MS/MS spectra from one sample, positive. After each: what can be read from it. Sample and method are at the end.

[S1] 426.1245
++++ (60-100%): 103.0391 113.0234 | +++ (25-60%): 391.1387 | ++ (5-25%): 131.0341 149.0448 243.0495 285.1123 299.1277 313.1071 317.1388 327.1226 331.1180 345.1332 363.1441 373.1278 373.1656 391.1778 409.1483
Fragments with one fitting formula: 149.0448 C5H9O5+, 131.0341 C5H7O4+, 113.0234 C5H5O3+, 103.0391 C4H7O3+. RT 4.6 min.

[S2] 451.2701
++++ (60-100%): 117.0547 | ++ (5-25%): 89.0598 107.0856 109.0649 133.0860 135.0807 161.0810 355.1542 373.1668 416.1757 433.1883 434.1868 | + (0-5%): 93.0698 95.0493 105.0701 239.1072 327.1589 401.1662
Formula candidates: C25H39O7+ (67% of fragment height). Fragments with one fitting formula: 161.0810 C7H13O4+, 135.0807 C9H11O+, 133.0860 C6H13O3+, 117.0547 C5H9O3+, 109.0649 C7H9O+, 107.0856 C8H11+, 89.0598 C4H9O2+. RT 6.3 min.

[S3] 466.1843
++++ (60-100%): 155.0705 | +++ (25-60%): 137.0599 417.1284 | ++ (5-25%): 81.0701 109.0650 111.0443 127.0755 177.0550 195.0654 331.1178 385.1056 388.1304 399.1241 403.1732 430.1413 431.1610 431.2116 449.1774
Ion formula probably C20H33ClNO9+. RT 6.7 min.
Annotated peaks: 385.1056 C18H22ClO7+ (loss of C2H11NO2) | 331.1178 C15H22ClNO5+• | 195.0654 C10H11O4+ | 177.0550 C10H9O3+ | 155.0705 C8H11O3+ | 137.0599 C8H9O2+ | 127.0755 C7H11O2+ | 111.0443 C6H7O2+ | 109.0650 C7H9O+ | 81.0701 C6H9+

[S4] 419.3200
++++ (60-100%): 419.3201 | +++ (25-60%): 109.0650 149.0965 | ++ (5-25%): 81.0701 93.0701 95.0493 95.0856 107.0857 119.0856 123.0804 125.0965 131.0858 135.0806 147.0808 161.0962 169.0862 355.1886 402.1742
Fragments with one fitting formula: 169.0862 C9H13O3+, 149.0965 C10H13O+, 135.0806 C9H11O+, 131.0858 C10H11+, 125.0965 C8H13O+, 123.0804 C8H11O+, 119.0856 C9H11+, 109.0650 C7H9O+, 107.0857 C8H11+, 95.0856 C7H11+, 95.0493 C6H7O+, 93.0701 C7H9+, 81.0701 C6H9+. RT 8.9 min.

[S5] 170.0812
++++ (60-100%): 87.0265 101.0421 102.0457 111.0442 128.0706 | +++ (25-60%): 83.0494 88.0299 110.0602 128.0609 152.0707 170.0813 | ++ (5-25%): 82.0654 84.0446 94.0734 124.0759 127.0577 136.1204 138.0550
The ion is C8H12NO3+. Possibly formed in the source. RT 1.3 min.

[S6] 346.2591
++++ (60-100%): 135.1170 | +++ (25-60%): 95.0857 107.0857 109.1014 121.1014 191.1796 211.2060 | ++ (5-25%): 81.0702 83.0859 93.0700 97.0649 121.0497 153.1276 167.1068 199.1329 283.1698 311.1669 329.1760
Likely formula C18H32O5 ([M+NH4]+, ion C18H36NO5+). RT 9.5 min.
Annotated peaks: 211.2060 C14H27O+ (loss of C4H9NO4) | 199.1329 C11H19O3+ (loss of C7H17NO2) | 167.1068 C10H15O2+ (loss of C8H21NO3) | 153.1276 C10H17O+ (loss of C8H19NO4) | 135.1170 C10H15+ | 121.1014 C9H13+ | 121.0497 C4H9O4+ | 109.1014 C8H13+ | 107.0857 C8H11+ | 97.0649 C6H9O+ | 95.0857 C7H11+ | 93.0700 C7H9+ | 83.0859 C6H11+ | 81.0702 C6H9+

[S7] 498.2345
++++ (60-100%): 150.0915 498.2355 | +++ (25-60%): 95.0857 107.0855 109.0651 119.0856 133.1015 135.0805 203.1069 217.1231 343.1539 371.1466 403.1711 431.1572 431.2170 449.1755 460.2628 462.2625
Ion formula probably C24H36NO10+. A better scan would help confirm this. RT 8.4 min.
Annotated peaks: 498.2355 precursor | 217.1231 C14H17O2+ | 203.1069 C13H15O2+ | 150.0915 C9H12NO+ | 135.0805 C9H11O+ | 133.1015 C10H13+ | 119.0856 C9H11+ | 109.0651 C7H9O+ | 107.0855 C8H11+ | 95.0857 C7H11+

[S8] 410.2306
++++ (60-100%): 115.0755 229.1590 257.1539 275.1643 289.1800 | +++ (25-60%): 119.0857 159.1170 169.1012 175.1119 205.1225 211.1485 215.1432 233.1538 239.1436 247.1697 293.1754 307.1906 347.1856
Formula candidates: C18H37NO7P+ (96% of fragment height). Fragments with one fitting formula: 169.1012 C13H13+, 159.1170 C12H15+, 119.0857 C9H11+, 115.0755 C6H11O2+. RT 9.4 min.

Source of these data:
Source given for the study: Ocean Environmental Samples
Acquired on: Q Exactive
This injection: method: Q Exactive
Title: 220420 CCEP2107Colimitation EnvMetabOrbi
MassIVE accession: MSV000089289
